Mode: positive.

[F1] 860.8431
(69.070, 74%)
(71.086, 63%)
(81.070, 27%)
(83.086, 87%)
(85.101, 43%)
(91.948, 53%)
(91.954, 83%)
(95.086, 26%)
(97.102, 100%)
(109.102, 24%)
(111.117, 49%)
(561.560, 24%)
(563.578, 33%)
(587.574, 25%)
By mass alone: 111.117 C8H15+, 109.102 C8H13+, 97.102 C7H13+, 95.086 C7H11+, 85.101 C6H13+, 83.086 C6H11+, 81.070 C6H9+, 71.086 C5H11+, 69.070 C5H9+. No formula scored well. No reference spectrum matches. Retention time: 22.1 min. CE 27.5.

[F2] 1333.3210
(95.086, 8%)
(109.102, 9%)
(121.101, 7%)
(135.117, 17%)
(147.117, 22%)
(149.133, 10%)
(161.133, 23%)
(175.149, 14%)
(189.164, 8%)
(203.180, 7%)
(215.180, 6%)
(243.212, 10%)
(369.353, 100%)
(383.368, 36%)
By mass alone: 161.133 C12H17+, 149.133 C11H17+, 147.117 C11H15+, 135.117 C10H15+, 121.101 C9H13+, 109.102 C8H13+, 95.086 C7H11+. No formula scored well. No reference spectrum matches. The spectrum may be mixed. Retention time: 22.0 min. CE 27.5.

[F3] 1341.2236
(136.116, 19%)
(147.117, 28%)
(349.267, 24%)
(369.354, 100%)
Tentative composition C90H159NNaO4+. This ion alone may not settle the call. Confidence 0.66. Retention time: 22.2 min. CE 27.5.
Annotated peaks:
369.354 C27H45+
147.117 C11H15+

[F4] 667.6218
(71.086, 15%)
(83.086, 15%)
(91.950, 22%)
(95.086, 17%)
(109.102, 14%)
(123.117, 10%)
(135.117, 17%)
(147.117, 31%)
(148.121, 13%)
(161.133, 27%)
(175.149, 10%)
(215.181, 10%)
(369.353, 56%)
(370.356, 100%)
Ion formula C45H80NO2+; adduct and structure open. Class: Steroids and steroid derivatives. The selected precursor is its M+1 isotope peak. Confidence 0.98. Retention time: 22.1 min. CE 27.5.

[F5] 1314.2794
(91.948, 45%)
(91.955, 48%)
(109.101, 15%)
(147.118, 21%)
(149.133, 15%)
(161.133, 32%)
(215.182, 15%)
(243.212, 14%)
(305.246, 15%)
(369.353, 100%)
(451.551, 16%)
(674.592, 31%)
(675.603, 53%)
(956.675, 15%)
By mass alone: 149.133 C11H17+, 147.118 C11H15+, 109.101 C8H13+. No formula scored well. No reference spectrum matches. The spectrum may be mixed. Retention time: 22.2 min. CE 27.5.

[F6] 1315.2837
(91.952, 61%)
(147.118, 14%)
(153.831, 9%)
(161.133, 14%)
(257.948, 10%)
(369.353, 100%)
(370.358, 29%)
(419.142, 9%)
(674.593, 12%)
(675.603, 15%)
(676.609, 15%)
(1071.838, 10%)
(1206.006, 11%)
By mass alone: 161.133 C12H17+, 147.118 C11H15+. No formula scored well. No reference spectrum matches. The spectrum may be mixed. Retention time: 22.2 min. CE 27.5.

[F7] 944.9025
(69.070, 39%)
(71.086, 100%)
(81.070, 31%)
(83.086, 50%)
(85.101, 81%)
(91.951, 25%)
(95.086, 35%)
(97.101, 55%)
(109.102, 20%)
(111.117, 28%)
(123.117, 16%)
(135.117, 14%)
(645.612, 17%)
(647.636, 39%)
Tentative composition C61H118NO5+. Retention time: 22.2 min. CE 27.5.
Annotated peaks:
647.636 C43H83O3+
135.117 C10H15+
123.117 C9H15+
111.117 C8H15+
109.102 C8H13+
97.101 C7H13+
95.086 C7H11+
85.101 C6H13+
83.086 C6H11+
81.070 C6H9+
71.086 C5H11+
69.070 C5H9+

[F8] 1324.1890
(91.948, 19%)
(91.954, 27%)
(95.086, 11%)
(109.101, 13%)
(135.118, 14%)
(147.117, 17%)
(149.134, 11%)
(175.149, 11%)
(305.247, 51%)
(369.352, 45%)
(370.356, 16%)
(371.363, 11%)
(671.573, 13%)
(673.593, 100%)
Tentative composition C90H156NaO4+. Class: Steroids and steroid derivatives. Confidence 0.75. Retention time: 22.1 min. CE 27.5.
Annotated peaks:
175.149 C13H19+
149.134 C11H17+
147.117 C11H15+
135.118 C10H15+
109.101 C8H13+
95.086 C7H11+

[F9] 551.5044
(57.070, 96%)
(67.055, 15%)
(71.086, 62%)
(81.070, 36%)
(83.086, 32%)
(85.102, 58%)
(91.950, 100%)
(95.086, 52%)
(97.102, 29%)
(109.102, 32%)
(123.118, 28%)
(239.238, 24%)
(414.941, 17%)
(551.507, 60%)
Ion formula C35H67O4+; adduct and structure open. Class: Glycerolipids. Confidence 1.00. Retention time: 22.2 min. CE 27.5.
Annotated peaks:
551.507 precursor
239.238 C16H31O+
123.118 C9H15+
109.102 C8H13+
97.102 C7H13+
95.086 C7H11+
85.102 C6H13+
83.086 C6H11+
81.070 C6H9+
71.086 C5H11+
67.055 C5H7+
57.070 C4H9+

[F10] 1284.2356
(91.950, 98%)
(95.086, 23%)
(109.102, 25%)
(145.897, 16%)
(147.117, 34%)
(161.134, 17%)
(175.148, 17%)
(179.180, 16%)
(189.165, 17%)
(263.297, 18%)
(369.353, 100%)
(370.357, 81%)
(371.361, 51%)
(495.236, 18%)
By mass alone: 161.134 C12H17+, 109.102 C8H13+, 95.086 C7H11+. No formula scored well. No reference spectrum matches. Retention time: 22.1 min. CE 27.5.

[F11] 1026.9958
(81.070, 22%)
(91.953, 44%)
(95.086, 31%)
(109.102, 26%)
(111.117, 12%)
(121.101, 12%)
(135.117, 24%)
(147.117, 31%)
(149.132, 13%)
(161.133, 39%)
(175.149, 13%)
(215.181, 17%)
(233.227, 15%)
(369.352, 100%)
By mass alone: 161.133 C12H17+, 147.117 C11H15+, 135.117 C10H15+, 111.117 C8H15+, 109.102 C8H13+, 95.086 C7H11+, 81.070 C6H9+. No formula scored well. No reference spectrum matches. Retention time: 22.1 min. CE 27.5.

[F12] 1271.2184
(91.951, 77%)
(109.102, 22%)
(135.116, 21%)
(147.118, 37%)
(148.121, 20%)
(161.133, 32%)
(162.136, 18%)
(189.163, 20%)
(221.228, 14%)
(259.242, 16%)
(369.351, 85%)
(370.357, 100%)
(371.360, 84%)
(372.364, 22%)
By mass alone: 161.133 C12H17+, 147.118 C11H15+, 109.102 C8H13+. No formula scored well. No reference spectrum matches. Retention time: 22.1 min. CE 27.5.

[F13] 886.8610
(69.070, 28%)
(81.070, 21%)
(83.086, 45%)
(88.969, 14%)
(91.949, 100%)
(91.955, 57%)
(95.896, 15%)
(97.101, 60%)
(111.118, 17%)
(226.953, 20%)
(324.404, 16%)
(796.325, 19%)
By mass alone: 111.118 C8H15+, 97.101 C7H13+, 83.086 C6H11+, 69.070 C5H9+. No formula scored well. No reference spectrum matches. Retention time: 22.2 min. CE 27.5.

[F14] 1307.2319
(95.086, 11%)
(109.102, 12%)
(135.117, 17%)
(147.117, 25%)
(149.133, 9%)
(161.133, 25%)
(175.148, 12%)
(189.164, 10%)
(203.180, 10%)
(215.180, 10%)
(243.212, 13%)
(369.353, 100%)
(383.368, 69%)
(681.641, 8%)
By mass alone: 161.133 C12H17+, 149.133 C11H17+, 147.117 C11H15+, 135.117 C10H15+, 109.102 C8H13+, 95.086 C7H11+. No formula scored well. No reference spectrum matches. Retention time: 22.1 min. CE 27.5.

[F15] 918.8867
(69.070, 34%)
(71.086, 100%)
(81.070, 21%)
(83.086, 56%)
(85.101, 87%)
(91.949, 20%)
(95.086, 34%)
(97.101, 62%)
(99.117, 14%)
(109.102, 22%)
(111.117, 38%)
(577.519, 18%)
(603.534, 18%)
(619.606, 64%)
Tentative composition C59H116NO5+. Retention time: 22.1 min. CE 27.5.
Annotated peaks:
619.606 C41H79O3+
577.519 C37H69O4+
111.117 C8H15+
109.102 C8H13+
99.117 C7H15+
97.101 C7H13+
95.086 C7H11+
85.101 C6H13+
83.086 C6H11+
81.070 C6H9+
71.086 C5H11+
69.070 C5H9+

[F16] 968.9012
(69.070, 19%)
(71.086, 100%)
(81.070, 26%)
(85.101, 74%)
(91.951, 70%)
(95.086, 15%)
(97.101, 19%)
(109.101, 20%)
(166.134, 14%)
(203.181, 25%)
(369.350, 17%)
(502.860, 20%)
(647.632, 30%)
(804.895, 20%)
Tentative composition C63H118NO5+. This ion alone may not settle the call. Confidence 0.60. Retention time: 22.1 min. CE 27.5.
Annotated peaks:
804.895 C55H114NO+ loss of C8H4O4
647.632 C43H83O3+
369.350 C27H45+
203.181 C15H23+
109.101 C8H13+
97.101 C7H13+
95.086 C7H11+
85.101 C6H13+
81.070 C6H9+
71.086 C5H11+
69.070 C5H9+

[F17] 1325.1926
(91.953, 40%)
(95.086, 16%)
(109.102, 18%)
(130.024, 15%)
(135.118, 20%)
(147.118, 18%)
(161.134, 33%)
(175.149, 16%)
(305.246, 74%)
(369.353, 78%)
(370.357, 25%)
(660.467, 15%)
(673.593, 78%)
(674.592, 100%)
Tentative composition C90H156NaO4+. The selected precursor is its M+1 isotope peak. Retention time: 22.1 min. CE 27.5.

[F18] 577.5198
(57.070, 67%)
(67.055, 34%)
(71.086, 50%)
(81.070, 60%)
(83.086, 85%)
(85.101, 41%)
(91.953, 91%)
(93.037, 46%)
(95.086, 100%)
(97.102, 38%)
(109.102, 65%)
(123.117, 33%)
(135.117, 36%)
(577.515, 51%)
By mass alone: 135.117 C10H15+, 123.117 C9H15+, 109.102 C8H13+, 97.102 C7H13+, 95.086 C7H11+, 85.101 C6H13+, 83.086 C6H11+, 81.070 C6H9+, 71.086 C5H11+, 67.055 C5H7+, 57.070 C4H9+. No formula scored well. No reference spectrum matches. Retention time: 22.2 min. CE 27.5.

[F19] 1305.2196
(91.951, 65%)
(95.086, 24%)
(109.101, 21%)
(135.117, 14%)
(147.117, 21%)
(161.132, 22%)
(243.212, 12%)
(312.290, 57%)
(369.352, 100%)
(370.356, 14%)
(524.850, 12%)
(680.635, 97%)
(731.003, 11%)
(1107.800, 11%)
By mass alone: 135.117 C10H15+, 109.101 C8H13+, 95.086 C7H11+. No formula scored well. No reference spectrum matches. Retention time: 22.1 min. CE 27.5.

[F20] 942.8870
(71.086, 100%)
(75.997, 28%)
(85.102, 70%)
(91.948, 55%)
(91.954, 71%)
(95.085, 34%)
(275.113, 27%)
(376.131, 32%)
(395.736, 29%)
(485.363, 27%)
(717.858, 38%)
Tentative composition C61H116NO5+. This ion alone may not settle the call. Retention time: 22.2 min. CE 27.5.

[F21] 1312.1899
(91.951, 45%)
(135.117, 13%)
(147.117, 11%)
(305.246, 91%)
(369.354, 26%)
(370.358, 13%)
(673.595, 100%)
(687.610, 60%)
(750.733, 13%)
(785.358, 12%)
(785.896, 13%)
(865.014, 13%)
By mass alone: 147.117 C11H15+, 135.117 C10H15+. No formula scored well. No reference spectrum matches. Retention time: 22.1 min. CE 27.5.

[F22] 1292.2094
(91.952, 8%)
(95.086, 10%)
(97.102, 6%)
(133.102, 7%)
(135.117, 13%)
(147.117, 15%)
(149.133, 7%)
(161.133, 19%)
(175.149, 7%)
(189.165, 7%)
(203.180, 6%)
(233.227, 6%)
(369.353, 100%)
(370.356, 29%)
By mass alone: 161.133 C12H17+, 149.133 C11H17+, 147.117 C11H15+, 135.117 C10H15+, 133.102 C10H13+, 97.102 C7H13+, 95.086 C7H11+. No formula scored well. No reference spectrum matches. Retention time: 22.1 min. CE 27.5.

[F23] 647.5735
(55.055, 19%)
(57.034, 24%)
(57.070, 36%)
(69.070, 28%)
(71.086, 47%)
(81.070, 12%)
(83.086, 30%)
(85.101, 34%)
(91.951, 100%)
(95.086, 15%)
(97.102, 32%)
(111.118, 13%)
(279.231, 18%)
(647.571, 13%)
Tentative composition C43H76NaO2+. Confidence 0.62. Retention time: 22.1 min. CE 27.5.
Annotated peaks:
647.571 precursor
111.118 C8H15+
97.102 C7H13+
95.086 C7H11+
85.101 C6H13+
83.086 C6H11+
81.070 C6H9+
71.086 C5H11+
69.070 C5H9+
57.070 C4H9+
57.034 C3H5O+
55.055 C4H7+

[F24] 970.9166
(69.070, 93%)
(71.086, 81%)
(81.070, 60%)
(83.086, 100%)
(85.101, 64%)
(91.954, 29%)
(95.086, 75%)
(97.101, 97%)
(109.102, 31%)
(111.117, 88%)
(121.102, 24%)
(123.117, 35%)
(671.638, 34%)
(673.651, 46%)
Ion C63H120NO5+, likely [M+NH4]+ of C63H116O5; structure open. Confidence 0.78. Retention time: 22.1 min. CE 27.5.
Annotated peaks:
673.651 C45H85O3+
671.638 C45H83O3+
123.117 C9H15+
121.102 C9H13+
111.117 C8H15+
109.102 C8H13+
97.101 C7H13+
95.086 C7H11+
85.101 C6H13+
83.086 C6H11+
81.070 C6H9+
71.086 C5H11+
69.070 C5H9+

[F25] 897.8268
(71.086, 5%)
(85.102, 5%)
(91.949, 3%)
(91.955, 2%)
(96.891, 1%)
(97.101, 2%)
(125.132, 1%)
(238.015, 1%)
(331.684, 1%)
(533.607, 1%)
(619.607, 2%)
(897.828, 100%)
Tentative composition C57H110NaO5+. Retention time: 22.2 min. CE 27.5.
Annotated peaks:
897.828 precursor
533.607 C38H77+
125.132 C9H17+
97.101 C7H13+
85.102 C6H13+
71.086 C5H11+

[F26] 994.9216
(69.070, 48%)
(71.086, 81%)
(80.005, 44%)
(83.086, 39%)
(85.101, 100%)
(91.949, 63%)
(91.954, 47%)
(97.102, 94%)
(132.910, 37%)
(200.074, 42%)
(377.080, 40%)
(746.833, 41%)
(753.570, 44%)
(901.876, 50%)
Tentative composition C65H120NO5+. This ion alone may not settle the call. Confidence 0.50. Retention time: 22.2 min. CE 27.5.
Annotated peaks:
901.876 C63H113O2+ loss of C2H7NO3
97.102 C7H13+
85.101 C6H13+
83.086 C6H11+
71.086 C5H11+
69.070 C5H9+

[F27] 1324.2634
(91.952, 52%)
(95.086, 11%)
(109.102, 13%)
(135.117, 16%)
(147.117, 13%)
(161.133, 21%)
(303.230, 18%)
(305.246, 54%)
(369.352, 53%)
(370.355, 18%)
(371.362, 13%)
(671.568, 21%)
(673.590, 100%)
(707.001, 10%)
By mass alone: 161.133 C12H17+, 147.117 C11H15+, 135.117 C10H15+, 109.102 C8H13+, 95.086 C7H11+. No formula scored well. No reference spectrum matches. The spectrum may be mixed. Retention time: 22.1 min. CE 27.5.

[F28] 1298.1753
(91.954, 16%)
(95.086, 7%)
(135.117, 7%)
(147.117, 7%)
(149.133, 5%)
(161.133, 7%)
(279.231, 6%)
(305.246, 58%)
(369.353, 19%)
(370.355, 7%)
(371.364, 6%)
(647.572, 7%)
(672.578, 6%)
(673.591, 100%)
Tentative composition C90H153O4+. This ion alone may not settle the call. Some main peaks are unassigned, so the spectrum may be mixed. Retention time: 22.1 min. CE 27.5.

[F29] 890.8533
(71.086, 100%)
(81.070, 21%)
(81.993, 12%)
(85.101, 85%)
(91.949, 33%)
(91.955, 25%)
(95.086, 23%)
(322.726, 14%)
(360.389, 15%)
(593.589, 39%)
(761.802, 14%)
Ion C57H112NO5+, likely [M+NH4]+ of C57H108O5; structure open. Class: Glycerolipids. Confidence 0.79. Retention time: 22.1 min. CE 27.5.
Annotated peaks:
593.589 C39H77O3+
95.086 C7H11+
85.101 C6H13+
81.070 C6H9+
71.086 C5H11+

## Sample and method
Sample origin: Mus musculus
Instrument: Thermo Q Exactive Orbitrap
Treatment: vehicle
Material: blood plasma
Medium: high-fat diet
Sample metadata: chromatography: Reversed phase; Thermo Acclaim C30 (150 x 2.1mm,3um); sample source: Plasma; diet: HFD
Data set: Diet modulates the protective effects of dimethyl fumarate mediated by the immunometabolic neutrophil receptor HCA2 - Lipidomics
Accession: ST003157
